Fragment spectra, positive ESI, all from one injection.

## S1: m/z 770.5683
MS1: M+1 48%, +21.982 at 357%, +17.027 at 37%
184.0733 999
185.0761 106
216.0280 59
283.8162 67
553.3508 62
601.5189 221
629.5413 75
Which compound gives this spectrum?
Ion formula probably C43H81NO8P+. Elutes at 12.5 min. Energy setting: 30.

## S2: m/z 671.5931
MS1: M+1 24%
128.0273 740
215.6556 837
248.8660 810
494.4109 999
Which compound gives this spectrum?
Ion formula probably C39H79N2O6+. This ion alone may not settle the call. Some main peaks are unassigned, so the spectrum may be mixed. Elutes at 12.5 min. Energy setting: 30.

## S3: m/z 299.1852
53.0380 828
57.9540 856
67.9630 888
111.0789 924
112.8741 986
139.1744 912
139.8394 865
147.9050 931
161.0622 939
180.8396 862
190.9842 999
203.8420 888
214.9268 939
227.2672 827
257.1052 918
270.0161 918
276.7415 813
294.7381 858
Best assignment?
Ion formula probably C16H27O5+. This ion alone may not settle the call. Some main peaks are unassigned, so the spectrum may be mixed. The spectrum may be mixed. Elutes at 12.5 min. Energy setting: 30.

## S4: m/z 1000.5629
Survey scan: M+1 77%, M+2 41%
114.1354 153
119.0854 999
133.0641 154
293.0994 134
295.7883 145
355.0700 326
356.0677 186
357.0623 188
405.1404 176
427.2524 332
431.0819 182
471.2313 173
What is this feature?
Fragments with one fitting formula: 133.0641 C9H9O+, 119.0854 C9H11+. Elutes at 12.5 min. Energy setting: 30.

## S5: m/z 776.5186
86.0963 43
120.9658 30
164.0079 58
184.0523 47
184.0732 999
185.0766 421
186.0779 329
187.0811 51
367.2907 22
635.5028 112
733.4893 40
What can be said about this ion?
Ion formula probably C42H76NNaO8P+. Class: Glycerophospholipids. The spectrum may be mixed. Elutes at 12.5 min. Energy setting: 30.

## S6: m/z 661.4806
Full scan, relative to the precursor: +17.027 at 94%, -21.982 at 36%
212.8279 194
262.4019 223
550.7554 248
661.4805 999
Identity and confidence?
Composition C41H66NaO5+; not identified further. This ion alone may not settle the call. Elutes at 12.6 min. Energy setting: 30.

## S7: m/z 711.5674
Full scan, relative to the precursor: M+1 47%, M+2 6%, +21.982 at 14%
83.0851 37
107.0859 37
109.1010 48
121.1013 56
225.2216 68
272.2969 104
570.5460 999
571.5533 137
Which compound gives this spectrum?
Formula candidates: C44H75N2O5+ 0.22. Fragments with one fitting formula: 121.1013 C9H13+. Elutes at 12.6 min. Energy setting: 30.

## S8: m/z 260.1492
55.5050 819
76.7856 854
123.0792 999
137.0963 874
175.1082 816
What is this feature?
Ion formula probably C12H22NO5+. Some main peaks are unassigned, so the spectrum may be mixed. Elutes at 12.6 min. Energy setting: 30.

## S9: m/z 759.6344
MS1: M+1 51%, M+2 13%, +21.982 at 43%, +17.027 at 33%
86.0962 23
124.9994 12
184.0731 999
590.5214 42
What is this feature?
Likely the lipid SM 38:1;O2 (C43H87N2O6P, [M+H]+). Elutes at 12.6 min. Energy setting: 30.

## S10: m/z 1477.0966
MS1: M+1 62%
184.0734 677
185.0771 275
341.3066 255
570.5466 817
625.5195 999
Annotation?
Composition C80H156N3O16P2+; not identified further. This ion alone may not settle the call. Some main peaks are unassigned, so the spectrum may be mixed. Elutes at 12.6 min. Energy setting: 30.

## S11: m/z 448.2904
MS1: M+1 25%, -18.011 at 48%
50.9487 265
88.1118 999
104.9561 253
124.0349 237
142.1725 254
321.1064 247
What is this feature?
Formula candidates: C22H42NO8+ 0.09. Fragments with one fitting formula: 88.1118 C5H14N+. Elutes at 12.7 min. Energy setting: 30.

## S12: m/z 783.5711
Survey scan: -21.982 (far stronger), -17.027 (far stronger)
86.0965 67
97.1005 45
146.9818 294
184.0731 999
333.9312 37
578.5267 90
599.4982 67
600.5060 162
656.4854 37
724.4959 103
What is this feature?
Ion formula probably C42H82NNaO8P+. The selected precursor is its M+1 isotope peak. Elutes at 12.7 min. Energy setting: 30.

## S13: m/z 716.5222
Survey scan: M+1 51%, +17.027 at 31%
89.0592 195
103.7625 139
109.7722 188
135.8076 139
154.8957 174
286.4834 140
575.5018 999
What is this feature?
Composition C39H75NO8P+; not identified further. Elutes at 12.7 min. Energy setting: 30.

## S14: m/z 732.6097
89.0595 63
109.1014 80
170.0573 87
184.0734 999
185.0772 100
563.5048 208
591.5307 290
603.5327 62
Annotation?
Composition C41H84N2O6P+; not identified further. The selected precursor is its M+1 isotope peak. The spectrum may be mixed. Elutes at 12.7 min. Energy setting: 30.

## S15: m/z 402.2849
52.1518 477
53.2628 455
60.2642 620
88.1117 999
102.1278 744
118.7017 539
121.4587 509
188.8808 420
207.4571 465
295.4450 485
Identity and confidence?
Fragments: 102.1278 C6H16N+, 88.1117 C5H14N+. Ion formula probably C21H40NO6+. Some main peaks are unassigned, so the spectrum may be mixed. The spectrum may be mixed. Elutes at 12.7 min. Energy setting: 30.

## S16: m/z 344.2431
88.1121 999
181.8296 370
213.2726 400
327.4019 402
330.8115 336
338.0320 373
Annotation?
Ion formula probably C18H34NO5+. A better scan would help confirm this. Some main peaks are unassigned, so the spectrum may be mixed. The spectrum may be mixed. Elutes at 12.8 min. Energy setting: 30.

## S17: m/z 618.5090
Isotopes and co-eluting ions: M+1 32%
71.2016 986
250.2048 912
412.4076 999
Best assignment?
Composition C38H68NO5+; not identified further. A better scan would help confirm this. Some main peaks are unassigned, so the spectrum may be mixed. Elutes at 12.8 min. Energy setting: 30.

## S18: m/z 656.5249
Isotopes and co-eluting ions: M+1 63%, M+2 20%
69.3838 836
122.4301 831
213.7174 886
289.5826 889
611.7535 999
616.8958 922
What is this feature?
Ion formula probably C41H70NO5+. A better scan would help confirm this. Some main peaks are unassigned, so the spectrum may be mixed. Elutes at 12.8 min. Energy setting: 30.

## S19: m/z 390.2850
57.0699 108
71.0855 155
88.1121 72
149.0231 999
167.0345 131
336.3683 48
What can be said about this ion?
Ion formula probably C20H40NO6+. This ion alone may not settle the call. The spectrum may be mixed. Elutes at 12.8 min. Energy setting: 30.

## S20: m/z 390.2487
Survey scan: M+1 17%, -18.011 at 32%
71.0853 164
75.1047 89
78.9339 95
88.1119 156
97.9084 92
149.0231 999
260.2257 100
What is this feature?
Fragments with one fitting formula: 88.1119 C5H14N+, 71.0853 C5H11+. Elutes at 12.8 min. Energy setting: 30.

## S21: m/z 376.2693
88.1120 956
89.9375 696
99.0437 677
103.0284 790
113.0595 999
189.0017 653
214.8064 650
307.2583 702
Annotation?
Ion formula probably C19H38NO6+. A better scan would help confirm this. Some main peaks are unassigned, so the spectrum may be mixed. The spectrum may be mixed. Elutes at 12.8 min. Energy setting: 30.

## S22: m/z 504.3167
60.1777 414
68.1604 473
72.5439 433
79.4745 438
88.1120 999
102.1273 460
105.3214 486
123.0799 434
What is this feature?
Ion formula probably C25H46NO9+. Some main peaks are unassigned, so the spectrum may be mixed. The spectrum may be mixed. Elutes at 12.8 min. Energy setting: 30.

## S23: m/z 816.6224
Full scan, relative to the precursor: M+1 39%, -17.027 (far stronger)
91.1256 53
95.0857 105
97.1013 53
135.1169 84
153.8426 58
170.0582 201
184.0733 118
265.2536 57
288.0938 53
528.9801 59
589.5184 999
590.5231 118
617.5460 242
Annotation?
Fragments with one fitting formula: 135.1169 C10H15+, 97.1013 C7H13+, 95.0857 C7H11+. Elutes at 12.8 min. Energy setting: 30.

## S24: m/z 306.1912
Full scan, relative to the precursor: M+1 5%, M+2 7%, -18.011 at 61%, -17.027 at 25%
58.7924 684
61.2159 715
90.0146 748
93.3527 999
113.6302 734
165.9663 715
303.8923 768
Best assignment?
Ion formula probably C14H28NO6+. This ion alone may not settle the call. Some main peaks are unassigned, so the spectrum may be mixed. Elutes at 12.8 min. Energy setting: 30.

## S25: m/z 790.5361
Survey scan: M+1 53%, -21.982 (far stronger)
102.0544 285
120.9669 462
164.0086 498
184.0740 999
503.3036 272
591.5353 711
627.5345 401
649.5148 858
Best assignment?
Ion formula probably C43H78NNaO8P+. A better scan would help confirm this. Elutes at 12.9 min. Energy setting: 30.

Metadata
MS platform: Thermo Orbitrap ID-X Tribrid
Sample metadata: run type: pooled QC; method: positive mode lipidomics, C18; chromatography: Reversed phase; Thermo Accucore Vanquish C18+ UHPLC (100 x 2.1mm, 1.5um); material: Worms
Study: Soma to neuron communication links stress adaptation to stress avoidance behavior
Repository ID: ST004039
